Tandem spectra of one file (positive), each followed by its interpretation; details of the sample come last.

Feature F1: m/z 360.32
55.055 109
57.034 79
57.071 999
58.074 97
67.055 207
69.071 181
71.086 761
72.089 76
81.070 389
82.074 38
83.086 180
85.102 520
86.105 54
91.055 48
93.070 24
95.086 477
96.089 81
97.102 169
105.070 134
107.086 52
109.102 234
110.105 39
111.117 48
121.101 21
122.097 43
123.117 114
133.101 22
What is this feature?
Tentatively the lipid MG 18:0 (C21H42O4, [M+H]+). What was isolated is the M+1 isotope of that ion. Retention time: 8.1 min.

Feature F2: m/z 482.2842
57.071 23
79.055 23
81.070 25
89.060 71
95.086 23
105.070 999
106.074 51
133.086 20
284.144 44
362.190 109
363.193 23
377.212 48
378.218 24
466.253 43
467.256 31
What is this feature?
Small ions: 105.070 C8H9+, 89.060 C4H9O2+. No confident formula. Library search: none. Retention time: 8.1 min.

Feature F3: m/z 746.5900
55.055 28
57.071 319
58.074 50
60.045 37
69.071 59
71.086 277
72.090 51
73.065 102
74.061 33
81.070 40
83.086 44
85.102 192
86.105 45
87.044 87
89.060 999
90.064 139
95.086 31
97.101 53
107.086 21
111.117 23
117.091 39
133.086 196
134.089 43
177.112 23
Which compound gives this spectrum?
[M+NH4]+ of C38H78O12; a weak lead is CCCCCCCCCCCCCCCCOCCOCCOCCOCCOCCOCCOCCOCCOCCOCCOCCO or something close to it. What was isolated is the M+2 isotope of that ion. Retention time: 8.1 min.

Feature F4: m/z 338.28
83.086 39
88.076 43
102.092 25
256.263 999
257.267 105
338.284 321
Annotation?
No confident formula. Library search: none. Retention time: 8.2 min.

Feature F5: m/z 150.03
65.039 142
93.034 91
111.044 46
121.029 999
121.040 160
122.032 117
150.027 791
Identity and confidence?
Small ions: 93.034 C6H5O+. No confident formula. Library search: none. Retention time: 8.3 min.

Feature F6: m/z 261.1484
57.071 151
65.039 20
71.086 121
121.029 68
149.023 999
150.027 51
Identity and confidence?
No confident formula. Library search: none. Retention time: 8.3 min.

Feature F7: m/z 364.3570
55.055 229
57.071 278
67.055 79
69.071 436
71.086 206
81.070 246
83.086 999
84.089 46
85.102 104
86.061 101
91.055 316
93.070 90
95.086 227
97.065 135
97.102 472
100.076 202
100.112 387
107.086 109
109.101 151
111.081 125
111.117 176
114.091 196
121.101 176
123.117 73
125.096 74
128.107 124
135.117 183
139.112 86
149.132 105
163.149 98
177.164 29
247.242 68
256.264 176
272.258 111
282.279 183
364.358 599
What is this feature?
Small ions: 163.149 C12H19+, 149.132 C11H17+, 139.112 C9H15O+, 135.117 C10H15+, 128.107 C7H14NO+, 125.096 C8H13O+, 123.117 C9H15+, 114.091 C6H12NO+, 111.117 C8H15+, 111.081 C7H11O+, 109.101 C8H13+, 107.086 C8H11+, 100.112 C6H14N+, 100.076 C5H10NO+, 97.102 C7H13+, 97.065 C6H9O+, 95.086 C7H11+, 93.070 C7H9+, 91.055 C7H7+, 86.061 C4H8NO+, 85.102 C6H13+, 83.086 C6H11+, 81.070 C6H9+. Possible markers: 91.055 (benzyl or tropylium). No confident formula. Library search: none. Retention time: 8.3 min.

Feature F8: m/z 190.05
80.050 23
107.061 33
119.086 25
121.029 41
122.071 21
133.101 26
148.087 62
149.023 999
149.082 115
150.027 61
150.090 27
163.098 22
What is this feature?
No confident formula. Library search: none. Retention time: 8.3 min.

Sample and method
Species: Euphorbiaceae
Instrument: Q-Exactive Plus
Preparation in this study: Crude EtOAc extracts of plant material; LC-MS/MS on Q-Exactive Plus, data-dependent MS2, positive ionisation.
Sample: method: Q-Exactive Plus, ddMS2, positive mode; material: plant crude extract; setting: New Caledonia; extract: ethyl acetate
Project: New Caledonian Euphorbiaceae part2
